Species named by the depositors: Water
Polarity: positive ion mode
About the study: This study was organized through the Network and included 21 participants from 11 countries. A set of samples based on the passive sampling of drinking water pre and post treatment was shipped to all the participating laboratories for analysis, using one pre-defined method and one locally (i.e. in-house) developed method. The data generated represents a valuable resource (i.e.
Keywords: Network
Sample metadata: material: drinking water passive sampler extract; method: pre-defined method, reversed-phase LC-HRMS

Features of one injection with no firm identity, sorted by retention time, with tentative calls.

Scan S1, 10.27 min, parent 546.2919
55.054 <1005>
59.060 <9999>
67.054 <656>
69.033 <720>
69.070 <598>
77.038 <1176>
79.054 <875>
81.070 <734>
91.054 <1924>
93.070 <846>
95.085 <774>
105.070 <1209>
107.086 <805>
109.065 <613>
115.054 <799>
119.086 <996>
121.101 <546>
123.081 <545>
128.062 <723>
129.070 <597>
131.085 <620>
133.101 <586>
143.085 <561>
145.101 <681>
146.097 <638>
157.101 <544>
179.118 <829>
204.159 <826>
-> Candidate ion formulas, none certain: C27H40N5O7+ (100% of fragment height). Fragments with one fitting formula: 146.097 C10H12N+, 145.101 C11H13+, 133.101 C10H13+, 131.085 C10H11+, 129.070 C10H9+, 123.081 C8H11O+, 121.101 C9H13+, 119.086 C9H11+, 115.054 C9H7+, 109.065 C7H9O+, 107.086 C8H11+, 105.070 C8H9+, 95.085 C7H11+, 93.070 C7H9+, 91.054 C7H7+, 81.070 C6H9+, 79.054 C6H7+, 77.038 C6H5+, 69.070 C5H9+, 69.033 C4H5O+, 67.054 C5H7+, 59.060 C2H7N2+, 55.054 C4H7+.

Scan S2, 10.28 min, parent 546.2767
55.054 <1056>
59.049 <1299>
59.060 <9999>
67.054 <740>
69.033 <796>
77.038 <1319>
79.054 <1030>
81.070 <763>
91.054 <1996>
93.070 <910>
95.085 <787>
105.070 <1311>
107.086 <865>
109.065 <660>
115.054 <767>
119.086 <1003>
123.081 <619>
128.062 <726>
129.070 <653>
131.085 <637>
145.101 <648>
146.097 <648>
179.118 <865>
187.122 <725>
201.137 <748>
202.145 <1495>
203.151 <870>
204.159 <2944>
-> Candidate ion formulas, none certain: C23H40N5O10+ (91% of fragment height). Fragments with one fitting formula: 146.097 C10H12N+, 145.101 C11H13+, 131.085 C10H11+, 129.070 C10H9+, 123.081 C8H11O+, 119.086 C9H11+, 115.054 C9H7+, 109.065 C7H9O+, 107.086 C8H11+, 105.070 C8H9+, 95.085 C7H11+, 93.070 C7H9+, 91.054 C7H7+, 81.070 C6H9+, 79.054 C6H7+, 77.038 C6H5+, 69.033 C4H5O+, 67.054 C5H7+, 59.060 C2H7N2+, 59.049 C3H7O+, 55.054 C4H7+.

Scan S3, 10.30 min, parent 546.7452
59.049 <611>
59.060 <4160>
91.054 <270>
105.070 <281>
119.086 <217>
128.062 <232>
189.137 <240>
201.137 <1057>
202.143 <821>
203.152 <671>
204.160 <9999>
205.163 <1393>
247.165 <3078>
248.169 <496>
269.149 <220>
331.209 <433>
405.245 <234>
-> Fragments with one fitting formula: 59.060 C2H7N2+, 59.049 C3H7O+.

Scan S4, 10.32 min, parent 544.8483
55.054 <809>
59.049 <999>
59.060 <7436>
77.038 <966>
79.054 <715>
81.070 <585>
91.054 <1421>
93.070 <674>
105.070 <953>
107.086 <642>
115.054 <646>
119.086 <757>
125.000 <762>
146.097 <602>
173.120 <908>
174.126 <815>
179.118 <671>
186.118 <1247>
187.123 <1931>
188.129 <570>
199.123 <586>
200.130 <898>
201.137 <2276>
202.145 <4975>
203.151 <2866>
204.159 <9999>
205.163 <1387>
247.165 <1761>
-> Fragments with one fitting formula: 146.097 C10H12N+, 119.086 C9H11+, 115.054 C9H7+, 107.086 C8H11+, 105.070 C8H9+, 93.070 C7H9+, 91.054 C7H7+, 81.070 C6H9+, 79.054 C6H7+, 77.038 C6H5+, 59.060 C2H7N2+, 59.049 C3H7O+, 55.054 C4H7+.

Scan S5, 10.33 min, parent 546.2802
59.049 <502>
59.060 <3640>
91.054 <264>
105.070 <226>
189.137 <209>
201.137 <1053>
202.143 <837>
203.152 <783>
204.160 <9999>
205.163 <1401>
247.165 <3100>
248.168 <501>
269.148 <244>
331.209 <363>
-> Fragments with one fitting formula: 59.060 C2H7N2+, 59.049 C3H7O+.

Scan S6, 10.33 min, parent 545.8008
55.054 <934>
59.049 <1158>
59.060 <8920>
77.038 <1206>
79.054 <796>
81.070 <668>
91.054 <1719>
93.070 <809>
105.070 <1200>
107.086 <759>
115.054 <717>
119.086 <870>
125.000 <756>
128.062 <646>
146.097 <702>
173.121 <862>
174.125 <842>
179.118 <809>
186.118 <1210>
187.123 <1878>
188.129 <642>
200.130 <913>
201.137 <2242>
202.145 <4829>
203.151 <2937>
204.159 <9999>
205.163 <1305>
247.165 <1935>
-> Fragments with one fitting formula: 146.097 C10H12N+, 119.086 C9H11+, 115.054 C9H7+, 107.086 C8H11+, 105.070 C8H9+, 93.070 C7H9+, 91.054 C7H7+, 81.070 C6H9+, 79.054 C6H7+, 77.038 C6H5+, 59.060 C2H7N2+, 59.049 C3H7O+, 55.054 C4H7+.

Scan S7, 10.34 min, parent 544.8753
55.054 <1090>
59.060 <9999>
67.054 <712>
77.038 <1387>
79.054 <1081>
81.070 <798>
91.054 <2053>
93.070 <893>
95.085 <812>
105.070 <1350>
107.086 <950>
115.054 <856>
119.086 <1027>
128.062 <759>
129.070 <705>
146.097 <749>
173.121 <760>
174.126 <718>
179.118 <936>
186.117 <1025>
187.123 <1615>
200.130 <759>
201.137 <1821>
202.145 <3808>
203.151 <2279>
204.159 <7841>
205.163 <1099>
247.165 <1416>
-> Fragments with one fitting formula: 146.097 C10H12N+, 129.070 C10H9+, 119.086 C9H11+, 115.054 C9H7+, 107.086 C8H11+, 105.070 C8H9+, 95.085 C7H11+, 93.070 C7H9+, 91.054 C7H7+, 81.070 C6H9+, 79.054 C6H7+, 77.038 C6H5+, 67.054 C5H7+, 59.060 C2H7N2+, 55.054 C4H7+.

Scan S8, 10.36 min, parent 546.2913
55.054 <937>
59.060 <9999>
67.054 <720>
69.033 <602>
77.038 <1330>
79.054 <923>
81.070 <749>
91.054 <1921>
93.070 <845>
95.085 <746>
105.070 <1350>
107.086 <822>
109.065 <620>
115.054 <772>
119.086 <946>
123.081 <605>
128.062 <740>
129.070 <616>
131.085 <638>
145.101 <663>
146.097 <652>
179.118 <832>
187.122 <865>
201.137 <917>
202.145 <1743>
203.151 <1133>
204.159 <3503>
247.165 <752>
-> Fragments with one fitting formula: 146.097 C10H12N+, 145.101 C11H13+, 131.085 C10H11+, 129.070 C10H9+, 123.081 C8H11O+, 119.086 C9H11+, 115.054 C9H7+, 109.065 C7H9O+, 107.086 C8H11+, 105.070 C8H9+, 95.085 C7H11+, 93.070 C7H9+, 91.054 C7H7+, 81.070 C6H9+, 79.054 C6H7+, 77.038 C6H5+, 69.033 C4H5O+, 67.054 C5H7+, 59.060 C2H7N2+, 55.054 C4H7+.
